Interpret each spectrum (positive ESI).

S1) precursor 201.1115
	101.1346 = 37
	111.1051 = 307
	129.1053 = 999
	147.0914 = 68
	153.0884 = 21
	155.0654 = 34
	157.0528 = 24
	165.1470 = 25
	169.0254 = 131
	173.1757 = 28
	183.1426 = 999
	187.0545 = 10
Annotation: Tentative composition C10H17O4+. A better scan would help confirm this. Much of the strong signal is not assigned to this ion. Observed at 1.4 min.

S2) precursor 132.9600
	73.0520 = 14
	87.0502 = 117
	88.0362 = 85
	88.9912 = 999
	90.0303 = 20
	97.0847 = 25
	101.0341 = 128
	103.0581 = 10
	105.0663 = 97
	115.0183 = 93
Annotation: Reads as inorganic or metal-containing ion. A better scan would help confirm this. Estimated probability 0.78. Observed at 1.2 min.

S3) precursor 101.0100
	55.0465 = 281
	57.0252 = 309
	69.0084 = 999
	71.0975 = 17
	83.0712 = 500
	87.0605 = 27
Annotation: Reads as inorganic or metal-containing ion. A better scan would help confirm this. Estimated probability 0.78. Observed at 1.4 min.

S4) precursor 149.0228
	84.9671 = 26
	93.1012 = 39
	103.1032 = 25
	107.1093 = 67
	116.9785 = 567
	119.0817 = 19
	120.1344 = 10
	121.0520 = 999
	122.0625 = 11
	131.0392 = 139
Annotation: Tentative composition C8H5O3+. A better scan would help confirm this. Much of the strong signal is not assigned to this ion. Observed at 1.4 min.

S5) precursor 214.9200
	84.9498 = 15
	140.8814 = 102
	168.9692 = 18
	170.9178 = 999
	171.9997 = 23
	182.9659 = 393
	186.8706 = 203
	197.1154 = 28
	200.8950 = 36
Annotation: Reads as inorganic or metal-containing ion. A better scan would help confirm this. Estimated probability 0.78. Observed at 1.5 min.

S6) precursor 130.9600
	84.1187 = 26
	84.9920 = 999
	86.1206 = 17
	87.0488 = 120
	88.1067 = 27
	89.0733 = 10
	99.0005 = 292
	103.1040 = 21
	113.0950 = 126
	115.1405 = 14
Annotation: Reads as inorganic or metal-containing ion. A better scan would help confirm this. Estimated probability 0.78. Observed at 1.4 min.

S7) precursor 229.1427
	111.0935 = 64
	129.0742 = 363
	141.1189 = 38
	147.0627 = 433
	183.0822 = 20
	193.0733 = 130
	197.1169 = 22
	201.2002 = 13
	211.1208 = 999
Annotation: Tentative composition C12H21O4+. A better scan would help confirm this. Much of the strong signal is not assigned to this ion. Observed at 1.4 min.

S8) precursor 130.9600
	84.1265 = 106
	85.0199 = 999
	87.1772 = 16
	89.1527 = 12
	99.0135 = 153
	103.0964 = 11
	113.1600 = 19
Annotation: Reads as inorganic or metal-containing ion. A better scan would help confirm this. Estimated probability 0.78. Observed at 1.6 min.

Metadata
Organism or sample type: Homo sapiens
Instrument: LTQ Orbitrap Velos (Thermo Scientific)
Sample: material: maternal plasma
Study: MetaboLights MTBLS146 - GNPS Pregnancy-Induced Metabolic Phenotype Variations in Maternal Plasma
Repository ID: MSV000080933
